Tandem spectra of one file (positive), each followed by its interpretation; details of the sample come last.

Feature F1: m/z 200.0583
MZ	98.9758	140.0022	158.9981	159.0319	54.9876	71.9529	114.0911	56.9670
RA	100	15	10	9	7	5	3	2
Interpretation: Likely calcium adduct ion: CaC7H14NO3+. Confidence 0.58. tR 9.1 min.

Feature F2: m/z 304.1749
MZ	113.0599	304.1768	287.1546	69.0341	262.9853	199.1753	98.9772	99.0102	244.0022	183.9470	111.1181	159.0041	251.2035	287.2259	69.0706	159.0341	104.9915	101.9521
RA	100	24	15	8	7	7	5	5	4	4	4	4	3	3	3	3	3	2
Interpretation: Ranked ion formulas (unconfirmed): C14H26NO6+ (34% of fragment height). Fragments with one fitting formula: 69.0341 C4H5O+. tR 9.1 min.

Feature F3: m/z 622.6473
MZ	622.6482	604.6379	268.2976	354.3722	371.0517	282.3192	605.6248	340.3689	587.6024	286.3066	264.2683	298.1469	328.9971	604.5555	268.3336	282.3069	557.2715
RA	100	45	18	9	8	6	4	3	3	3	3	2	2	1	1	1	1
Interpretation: C41H84NO2+; most likely C41H83NO2 as [M+H]+. No structure assigned. Class: Fatty Acyls. A better scan would help confirm this. Confidence 0.90. tR 9.1 min.
Structure candidates for C41H83NO2 [M+H]+, most likely first: CCCCCCCCCCCCCCCCCCCCCCC(=O)NC(C)C(O)CCCCCCCCCCCCCCC (in silico) 0.17 | other 0.83
Peaks: m/z 622.6482 precursor | m/z 605.6248 C41H81O2+ loss of NH3 | m/z 604.6379 C41H82NO+ loss of H2O | m/z 354.3722 C23H48NO+ | m/z 264.2683 C18H34N+

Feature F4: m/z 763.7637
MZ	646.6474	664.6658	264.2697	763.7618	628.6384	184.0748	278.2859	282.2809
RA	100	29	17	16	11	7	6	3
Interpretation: C49H99N2O3+; most likely C49H95NO3 as [M+NH4]+. No structure assigned. Confidence 0.75. tR 9.1 min.
Peaks: m/z 763.7618 precursor | m/z 646.6474 C43H84NO2+ | m/z 278.2859 C19H36N+ | m/z 264.2697 C18H34N+

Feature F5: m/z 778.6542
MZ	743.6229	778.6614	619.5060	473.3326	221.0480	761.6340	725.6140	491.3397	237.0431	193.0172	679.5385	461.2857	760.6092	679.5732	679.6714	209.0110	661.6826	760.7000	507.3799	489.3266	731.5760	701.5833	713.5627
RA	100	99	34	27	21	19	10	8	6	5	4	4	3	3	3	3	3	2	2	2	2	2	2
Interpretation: Best ion formula, uncertain: C47H88NO7+. The call may need more than this one scan. Confidence 0.60. tR 9.2 min.
Peaks: m/z 778.6614 precursor | m/z 761.6340 C47H85O7+ loss of NH3 | m/z 743.6229 C47H83O6+ loss of H2O + NH3 | m/z 725.6140 C47H81O5+ loss of 2 H2O + NH3

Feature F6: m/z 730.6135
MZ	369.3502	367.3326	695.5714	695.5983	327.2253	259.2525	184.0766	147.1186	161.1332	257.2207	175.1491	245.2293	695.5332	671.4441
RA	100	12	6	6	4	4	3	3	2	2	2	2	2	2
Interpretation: Probably CE 22:6;O, C49H76O3, as [M+NH4]+. Confidence 0.82. tR 9.2 min.
Peaks: m/z 369.3502 C27H45+

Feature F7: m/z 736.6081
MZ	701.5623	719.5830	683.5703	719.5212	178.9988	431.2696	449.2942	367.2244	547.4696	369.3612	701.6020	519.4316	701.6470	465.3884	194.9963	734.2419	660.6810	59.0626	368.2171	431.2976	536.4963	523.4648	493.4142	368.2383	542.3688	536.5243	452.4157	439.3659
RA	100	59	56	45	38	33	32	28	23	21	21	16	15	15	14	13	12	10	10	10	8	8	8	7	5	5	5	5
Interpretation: Best ion formula, uncertain: C44H82NO7+. tR 9.2 min.

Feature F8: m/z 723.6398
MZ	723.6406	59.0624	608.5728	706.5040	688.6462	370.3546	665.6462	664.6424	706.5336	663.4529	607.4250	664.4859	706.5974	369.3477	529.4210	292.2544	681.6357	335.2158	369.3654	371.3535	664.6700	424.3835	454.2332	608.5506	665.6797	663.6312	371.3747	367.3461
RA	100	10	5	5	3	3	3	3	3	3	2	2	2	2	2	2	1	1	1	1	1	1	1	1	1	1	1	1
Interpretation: Best ion formula, uncertain: C47H83N2O3+. This ion alone may not settle the call. tR 9.3 min.

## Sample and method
Sample origin: Homo sapiens
Clinical group: treatment-resistant depression
Method: QTOF positive mode
Time: baseline before first ECT
Material: blood plasma
Treatment: electroconvulsive therapy
Data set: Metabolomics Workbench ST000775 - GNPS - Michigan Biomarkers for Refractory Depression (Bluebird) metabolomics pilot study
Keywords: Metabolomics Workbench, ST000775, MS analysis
